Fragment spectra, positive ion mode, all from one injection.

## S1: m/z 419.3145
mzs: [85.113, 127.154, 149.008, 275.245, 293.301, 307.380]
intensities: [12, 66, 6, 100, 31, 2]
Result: Ion formula probably C26H43O4+. A better scan would help confirm this. Some main peaks are unassigned, so the spectrum may be mixed. Observed at 2401 s.

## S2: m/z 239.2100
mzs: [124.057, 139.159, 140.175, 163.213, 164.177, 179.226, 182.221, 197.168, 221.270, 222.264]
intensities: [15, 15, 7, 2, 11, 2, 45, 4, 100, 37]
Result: Composition C14H27N2O+; not identified further. A better scan would help confirm this. Some main peaks are unassigned, so the spectrum may be mixed. Observed at 2401 s.

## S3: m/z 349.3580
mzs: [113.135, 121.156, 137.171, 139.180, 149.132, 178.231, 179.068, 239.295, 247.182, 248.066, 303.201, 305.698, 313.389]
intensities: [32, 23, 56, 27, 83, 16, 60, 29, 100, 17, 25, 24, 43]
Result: Ion formula probably C23H45N2+. A better scan would help confirm this. Some main peaks are unassigned, so the spectrum may be mixed. Observed at 2404 s.

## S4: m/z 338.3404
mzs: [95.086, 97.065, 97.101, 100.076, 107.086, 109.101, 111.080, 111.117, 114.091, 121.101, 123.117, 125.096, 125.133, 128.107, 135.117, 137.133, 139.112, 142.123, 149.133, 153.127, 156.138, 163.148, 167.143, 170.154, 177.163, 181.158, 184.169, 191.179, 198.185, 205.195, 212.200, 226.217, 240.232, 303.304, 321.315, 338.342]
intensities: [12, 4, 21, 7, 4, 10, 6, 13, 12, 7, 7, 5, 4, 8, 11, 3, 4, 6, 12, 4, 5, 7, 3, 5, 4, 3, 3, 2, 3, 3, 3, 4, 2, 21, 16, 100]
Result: Tentatively the lipid FA 22:1 amide (C22H43NO, [M+H]+). Observed at 2412 s.
Peak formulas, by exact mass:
  95.086: C7H11+
  97.065: C6H9O+
  97.101: C7H13+
  100.076: C5H10NO+
  107.086: C8H11+
  109.101: C8H13+
  111.080: C7H11O+
  111.117: C8H15+
  114.091: C6H12NO+
  121.101: C9H13+
  123.117: C9H15+
  125.096: C8H13O+
  125.133: C9H17+
  128.107: C7H14NO+
  135.117: C10H15+
  137.133: C10H17+
  139.112: C9H15O+
  142.123: C8H16NO+
  149.133: C11H17+
  153.127: C10H17O+
  156.138: C9H18NO+
  163.148: C12H19+
  167.143: C11H19O+
  170.154: C10H20NO+
  177.163: C13H21+
  181.158: C12H21O+
  184.169: C11H22NO+
  198.185: C12H24NO+
  212.200: C13H26NO+
  226.217: C14H28NO+
  240.232: C15H30NO+
  303.304: C22H39+
  321.315: C22H41O+
  338.342: precursor

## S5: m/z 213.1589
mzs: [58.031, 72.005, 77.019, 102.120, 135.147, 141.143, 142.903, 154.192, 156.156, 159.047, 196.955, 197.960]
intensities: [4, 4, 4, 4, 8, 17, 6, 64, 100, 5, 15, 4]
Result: Composition C11H21N2O2+; not identified further. A better scan would help confirm this. Some main peaks are unassigned, so the spectrum may be mixed. Observed at 2415 s.

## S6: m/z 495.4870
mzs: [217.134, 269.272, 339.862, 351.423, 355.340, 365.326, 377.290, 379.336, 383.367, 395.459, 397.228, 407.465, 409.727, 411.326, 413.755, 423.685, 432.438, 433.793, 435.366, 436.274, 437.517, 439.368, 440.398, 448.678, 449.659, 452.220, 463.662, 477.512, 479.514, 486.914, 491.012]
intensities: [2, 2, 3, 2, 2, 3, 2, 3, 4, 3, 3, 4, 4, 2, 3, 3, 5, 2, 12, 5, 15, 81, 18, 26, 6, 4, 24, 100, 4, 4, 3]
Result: Composition C31H63N2O2+; not identified further. A better scan would help confirm this. Some main peaks are unassigned, so the spectrum may be mixed. Observed at 2416 s.

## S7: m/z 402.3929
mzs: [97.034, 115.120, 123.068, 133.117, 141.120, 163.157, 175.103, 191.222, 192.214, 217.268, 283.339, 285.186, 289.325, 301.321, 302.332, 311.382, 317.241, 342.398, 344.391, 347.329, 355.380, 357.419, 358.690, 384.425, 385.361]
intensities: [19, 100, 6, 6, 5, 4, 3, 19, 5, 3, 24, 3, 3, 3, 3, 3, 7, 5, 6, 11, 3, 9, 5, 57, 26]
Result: Ion formula probably C24H52NO3+. A better scan would help confirm this. Some main peaks are unassigned, so the spectrum may be mixed. Observed at 2417 s.

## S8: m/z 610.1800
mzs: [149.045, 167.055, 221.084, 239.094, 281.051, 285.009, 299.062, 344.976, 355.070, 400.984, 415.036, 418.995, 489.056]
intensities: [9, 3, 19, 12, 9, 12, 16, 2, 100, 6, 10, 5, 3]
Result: Likely siloxane background ion. A better scan would help confirm this. Observed at 2419 s.

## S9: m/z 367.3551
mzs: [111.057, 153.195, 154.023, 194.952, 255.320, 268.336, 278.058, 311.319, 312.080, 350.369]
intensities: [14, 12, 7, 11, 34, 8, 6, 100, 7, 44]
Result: Composition C24H47O2+; not identified further. A better scan would help confirm this. Some main peaks are unassigned, so the spectrum may be mixed. Observed at 2421 s.

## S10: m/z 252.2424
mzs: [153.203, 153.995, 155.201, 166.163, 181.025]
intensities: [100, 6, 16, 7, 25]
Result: Composition C15H30N3+; not identified further. A better scan would help confirm this. Some main peaks are unassigned, so the spectrum may be mixed. Observed at 2428 s.

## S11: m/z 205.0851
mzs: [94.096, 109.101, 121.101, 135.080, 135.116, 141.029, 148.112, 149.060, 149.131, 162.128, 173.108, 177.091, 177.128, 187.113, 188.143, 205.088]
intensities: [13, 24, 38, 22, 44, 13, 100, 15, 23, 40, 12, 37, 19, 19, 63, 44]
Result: Ion formula probably C12H13O3+. The call may need more than this one scan. Observed at 2428 s.

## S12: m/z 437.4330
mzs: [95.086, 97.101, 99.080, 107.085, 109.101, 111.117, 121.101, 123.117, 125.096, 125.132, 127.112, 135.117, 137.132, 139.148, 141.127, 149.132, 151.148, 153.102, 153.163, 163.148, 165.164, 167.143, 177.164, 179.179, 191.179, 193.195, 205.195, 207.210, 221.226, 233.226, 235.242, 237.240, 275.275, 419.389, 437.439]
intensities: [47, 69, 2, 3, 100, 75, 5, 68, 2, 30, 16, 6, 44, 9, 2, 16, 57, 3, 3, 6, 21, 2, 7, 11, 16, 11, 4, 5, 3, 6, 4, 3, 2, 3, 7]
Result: C29H57O2+; most likely C29H56O2 as [M+H]+. No structure assigned. Observed at 2429 s.
Peak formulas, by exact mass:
  95.086: C7H11+
  97.101: C7H13+
  109.101: C8H13+
  111.117: C8H15+
  121.101: C9H13+
  123.117: C9H15+
  125.132: C9H17+
  127.112: C8H15O+
  135.117: C10H15+
  137.132: C10H17+
  139.148: C10H19+
  149.132: C11H17+
  151.148: C11H19+
  163.148: C12H19+
  165.164: C12H21+
  177.164: C13H21+
  179.179: C13H23+
  191.179: C14H23+
  193.195: C14H25+
  207.210: C15H27+
  233.226: C17H29+
  437.439: precursor

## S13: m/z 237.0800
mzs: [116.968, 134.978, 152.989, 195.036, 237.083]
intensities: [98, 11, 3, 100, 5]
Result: Probably not a sample metabolite as such: calcium adduct ion, CaC8H21O3S+. Observed at 2442 s.

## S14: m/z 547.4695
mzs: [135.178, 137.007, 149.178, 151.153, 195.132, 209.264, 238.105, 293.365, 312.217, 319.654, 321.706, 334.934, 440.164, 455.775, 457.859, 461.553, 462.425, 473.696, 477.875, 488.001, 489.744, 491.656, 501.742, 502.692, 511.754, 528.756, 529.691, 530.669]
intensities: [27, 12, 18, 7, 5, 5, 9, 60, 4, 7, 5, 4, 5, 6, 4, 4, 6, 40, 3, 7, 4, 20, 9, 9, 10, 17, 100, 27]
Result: Composition C35H63O4+; not identified further. A better scan would help confirm this. Observed at 2460 s.

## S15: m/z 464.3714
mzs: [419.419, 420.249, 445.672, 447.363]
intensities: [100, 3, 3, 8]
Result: Ion formula probably C28H50NO4+. A better scan would help confirm this. Some main peaks are unassigned, so the spectrum may be mixed. Observed at 2463 s.

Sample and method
Organism or sample type: Homo sapiens
Instrument: LTQ Orbitrap Velos
Treatment: mock infection
Method: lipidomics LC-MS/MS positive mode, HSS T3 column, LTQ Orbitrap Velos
Material: primary human airway epithelial cells
Time: 48 h
Study: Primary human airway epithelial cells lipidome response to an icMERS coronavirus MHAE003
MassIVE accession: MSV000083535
